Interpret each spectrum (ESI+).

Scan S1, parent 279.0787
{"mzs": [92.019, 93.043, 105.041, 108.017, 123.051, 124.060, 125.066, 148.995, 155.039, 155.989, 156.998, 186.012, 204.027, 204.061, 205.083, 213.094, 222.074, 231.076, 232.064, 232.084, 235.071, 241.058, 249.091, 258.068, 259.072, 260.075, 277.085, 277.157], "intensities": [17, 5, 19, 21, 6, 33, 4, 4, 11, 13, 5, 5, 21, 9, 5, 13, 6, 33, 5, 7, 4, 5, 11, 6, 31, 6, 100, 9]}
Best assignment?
Neutral losses: HF to 259.072, CH4S to 231.076. RT 0.3 min.

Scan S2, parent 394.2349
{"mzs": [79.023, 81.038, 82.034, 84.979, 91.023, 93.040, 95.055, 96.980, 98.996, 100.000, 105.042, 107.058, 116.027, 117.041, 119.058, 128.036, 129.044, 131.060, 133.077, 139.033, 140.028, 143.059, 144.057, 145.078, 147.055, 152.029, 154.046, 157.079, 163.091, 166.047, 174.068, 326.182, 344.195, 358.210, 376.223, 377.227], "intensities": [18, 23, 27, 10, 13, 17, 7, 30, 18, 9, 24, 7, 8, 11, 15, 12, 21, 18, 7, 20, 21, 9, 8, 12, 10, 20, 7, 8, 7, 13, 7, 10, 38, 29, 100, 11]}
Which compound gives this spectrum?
Tentative composition C20H32N3O5+. RT 0.4 min.

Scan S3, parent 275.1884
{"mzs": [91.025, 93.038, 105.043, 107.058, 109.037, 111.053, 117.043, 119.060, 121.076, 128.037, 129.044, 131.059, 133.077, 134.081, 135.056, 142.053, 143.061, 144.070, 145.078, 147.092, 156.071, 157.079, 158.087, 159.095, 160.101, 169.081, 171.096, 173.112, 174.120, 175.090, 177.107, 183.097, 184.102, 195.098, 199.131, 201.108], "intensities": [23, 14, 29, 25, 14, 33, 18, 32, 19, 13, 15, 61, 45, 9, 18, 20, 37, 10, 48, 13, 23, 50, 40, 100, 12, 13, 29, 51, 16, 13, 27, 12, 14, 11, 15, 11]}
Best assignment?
Fragments with one fitting formula: 121.076 C7H9N2+. RT 0.8 min.

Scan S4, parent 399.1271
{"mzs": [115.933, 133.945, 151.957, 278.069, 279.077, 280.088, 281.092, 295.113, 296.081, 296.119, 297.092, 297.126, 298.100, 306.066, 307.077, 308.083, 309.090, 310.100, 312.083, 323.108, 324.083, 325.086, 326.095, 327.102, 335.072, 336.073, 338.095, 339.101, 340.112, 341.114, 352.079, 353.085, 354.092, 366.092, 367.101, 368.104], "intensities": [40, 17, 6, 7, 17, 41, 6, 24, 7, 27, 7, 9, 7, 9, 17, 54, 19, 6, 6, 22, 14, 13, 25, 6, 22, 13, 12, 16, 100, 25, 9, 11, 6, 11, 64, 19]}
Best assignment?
Neutral losses: CH4O to 367.101, C2H6O to 353.085. RT 1.5 min.

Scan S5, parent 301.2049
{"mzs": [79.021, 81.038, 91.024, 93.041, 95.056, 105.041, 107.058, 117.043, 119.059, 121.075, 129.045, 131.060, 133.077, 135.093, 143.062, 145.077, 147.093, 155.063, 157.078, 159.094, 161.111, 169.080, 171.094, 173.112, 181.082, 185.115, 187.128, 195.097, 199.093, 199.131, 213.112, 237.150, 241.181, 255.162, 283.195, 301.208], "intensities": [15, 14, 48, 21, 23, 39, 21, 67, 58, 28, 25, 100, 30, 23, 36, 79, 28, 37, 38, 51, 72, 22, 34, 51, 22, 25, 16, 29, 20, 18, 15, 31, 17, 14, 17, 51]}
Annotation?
Neutral losses: H2O to 283.195, C2H6O to 255.162. RT 1.6 min.

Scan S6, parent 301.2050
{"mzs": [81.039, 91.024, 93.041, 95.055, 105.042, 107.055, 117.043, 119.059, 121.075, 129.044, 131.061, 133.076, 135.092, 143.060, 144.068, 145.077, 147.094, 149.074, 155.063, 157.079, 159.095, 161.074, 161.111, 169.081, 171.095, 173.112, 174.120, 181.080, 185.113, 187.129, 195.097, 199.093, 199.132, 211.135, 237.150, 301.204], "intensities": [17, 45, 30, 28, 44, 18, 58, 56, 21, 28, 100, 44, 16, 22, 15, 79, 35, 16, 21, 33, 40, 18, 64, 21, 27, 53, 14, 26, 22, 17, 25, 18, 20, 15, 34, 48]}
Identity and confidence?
Unknown. RT 1.6 min.

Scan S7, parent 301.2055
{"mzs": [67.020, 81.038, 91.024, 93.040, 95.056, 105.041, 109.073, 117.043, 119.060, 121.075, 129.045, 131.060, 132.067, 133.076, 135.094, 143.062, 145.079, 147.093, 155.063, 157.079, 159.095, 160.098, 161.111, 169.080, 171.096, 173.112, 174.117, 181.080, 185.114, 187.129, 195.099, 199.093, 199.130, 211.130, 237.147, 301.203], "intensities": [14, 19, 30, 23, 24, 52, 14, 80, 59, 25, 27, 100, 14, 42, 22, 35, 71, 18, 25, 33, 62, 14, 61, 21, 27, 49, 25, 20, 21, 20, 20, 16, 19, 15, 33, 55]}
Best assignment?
Not annotated. RT 1.7 min.

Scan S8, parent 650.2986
{"mzs": [357.165, 390.137, 404.114, 544.233, 566.209, 650.298], "intensities": [1, 1, 1, 1, 1, 100], "assignment": ["C23H26NaS+", "", "", "C25H37N4NaO6S+•", "", "C32H45N5NaO6S+ (precursor)"]}
Which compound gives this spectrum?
Tentative composition C32H45N5NaO6S+. This scan alone may not settle the call. (p = 0.72). RT 2.1 min.
Structure candidates for C32H45N5O6S [M+Na]+, most likely first: 0.25 Ulongamide A, CCCC1NC(=O)c2csc(n2)C(C)NC(=O)C(C(C)C)N(C)C(=O)C(Cc2ccccc2)N(C)C(=O)C(C)OC(=O)C1C; 0.05 guineamide B, CC1NC(=O)C(Cc2ccccc2)N(C)C(=O)C(C(C)C)N(C)C(=O)C(C(C)C)OC(=O)C(C)C(C)NC(=O)c2csc1n2; 0.70 not listed

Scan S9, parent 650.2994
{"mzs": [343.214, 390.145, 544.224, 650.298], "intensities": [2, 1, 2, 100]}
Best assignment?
Tentative composition C32H45N5NaO6S+. This scan alone may not settle the call. (p = 0.74). RT 2.2 min.
Structure candidates for C32H45N5O6S [M+Na]+, most likely first: 0.25 Ulongamide A, CCCC1NC(=O)c2csc(n2)C(C)NC(=O)C(C(C)C)N(C)C(=O)C(Cc2ccccc2)N(C)C(=O)C(C)OC(=O)C1C; 0.05 guineamide B, CC1NC(=O)C(Cc2ccccc2)N(C)C(=O)C(C(C)C)N(C)C(=O)C(C(C)C)OC(=O)C(C)C(C)NC(=O)c2csc1n2; 0.70 not listed

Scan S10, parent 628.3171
{"mzs": [111.054, 206.101, 216.085, 217.088, 226.085, 234.097, 244.119, 282.116, 413.214, 625.038], "intensities": [5, 7, 100, 13, 8, 6, 14, 4, 5, 6], "assignment": ["", "C12H16NS+", "", "", "", "C9H16NO6+", "C12H14N5O+", "C14H20NO3S+", "C25H33O3S+", ""]}
What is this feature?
Tentative composition C32H46N5O6S+. Another ion of the same compound would help confirm this. (p = 0.64). RT 2.2 min.

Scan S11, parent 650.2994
{"mzs": [390.143, 523.198, 544.210, 650.298], "intensities": [1, 1, 1, 100], "assignment": ["", "C25H32N4NaO5S+ (C7H13NO lost)", "", "C32H45N5NaO6S+ (precursor)"]}
Annotation?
Tentative composition C32H45N5NaO6S+. This scan alone may not settle the call. (p = 0.74). RT 2.2 min.
Structure candidates for C32H45N5O6S [M+Na]+, most likely first: 0.25 Ulongamide A, CCCC1NC(=O)c2csc(n2)C(C)NC(=O)C(C(C)C)N(C)C(=O)C(Cc2ccccc2)N(C)C(=O)C(C)OC(=O)C1C; 0.05 guineamide B, CC1NC(=O)C(Cc2ccccc2)N(C)C(=O)C(C(C)C)N(C)C(=O)C(C(C)C)OC(=O)C(C)C(C)NC(=O)c2csc1n2; 0.70 not listed

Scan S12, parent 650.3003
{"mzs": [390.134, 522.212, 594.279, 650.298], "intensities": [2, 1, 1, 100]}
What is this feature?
Tentative composition C32H45N5NaO6S+. This scan alone may not settle the call. RT 2.2 min.

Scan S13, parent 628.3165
{"mzs": [111.054, 134.070, 206.099, 216.085, 217.088, 226.085, 234.096, 244.118, 282.116, 300.126, 395.204, 413.217, 625.036], "intensities": [7, 4, 8, 100, 11, 10, 10, 17, 7, 7, 5, 9, 9], "assignment": ["", "C7H8N3+", "", "", "", "C6H16N3O4S+", "", "", "C14H20NO3S+", "", "C25H31O2S+", "", ""]}
Annotation?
Tentative composition C32H46N5O6S+. Another ion of the same compound would help confirm this. (p = 0.72). RT 2.2 min.

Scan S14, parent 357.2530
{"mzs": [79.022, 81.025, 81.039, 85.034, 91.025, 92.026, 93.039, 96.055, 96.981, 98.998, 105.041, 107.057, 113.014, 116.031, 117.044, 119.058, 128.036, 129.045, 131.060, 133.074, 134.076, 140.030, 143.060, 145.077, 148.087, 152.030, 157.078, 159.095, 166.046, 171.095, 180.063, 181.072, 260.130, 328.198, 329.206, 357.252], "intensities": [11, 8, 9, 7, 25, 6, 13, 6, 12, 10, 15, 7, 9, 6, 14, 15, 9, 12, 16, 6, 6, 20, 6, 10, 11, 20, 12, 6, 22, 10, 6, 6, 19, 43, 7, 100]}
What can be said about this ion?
Fragments with one fitting formula: 148.087 C8H10N3+, 143.060 C9H7N2+, 131.060 C8H7N2+, 129.045 C8H5N2+, 96.055 C4H6N3+. RT 2.3 min.

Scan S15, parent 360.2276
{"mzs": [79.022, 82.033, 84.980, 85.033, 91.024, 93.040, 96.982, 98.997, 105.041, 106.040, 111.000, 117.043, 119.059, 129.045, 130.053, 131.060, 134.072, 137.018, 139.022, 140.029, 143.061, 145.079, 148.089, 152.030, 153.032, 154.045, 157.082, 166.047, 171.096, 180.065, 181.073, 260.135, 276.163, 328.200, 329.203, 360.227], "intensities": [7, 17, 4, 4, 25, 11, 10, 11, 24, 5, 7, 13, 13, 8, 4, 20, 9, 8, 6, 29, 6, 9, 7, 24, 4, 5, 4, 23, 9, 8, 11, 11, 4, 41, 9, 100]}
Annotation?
Neutral losses: CH4O to 328.200. Fragments with one fitting formula: 131.060 C8H7N2+, 129.045 C8H5N2+, 106.040 C5H4N3+. RT 2.3 min.

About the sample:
Organism: Moorena sp.
Instrument: impact HD
Setting: American Samoa
Material: cyanobacterial biomass
Latitude and longitude as deposited: 14.28 S, 170.64 W
Extract: dichloromethane-methanol (2:1)
Data set: Moorena bouillonii extracts
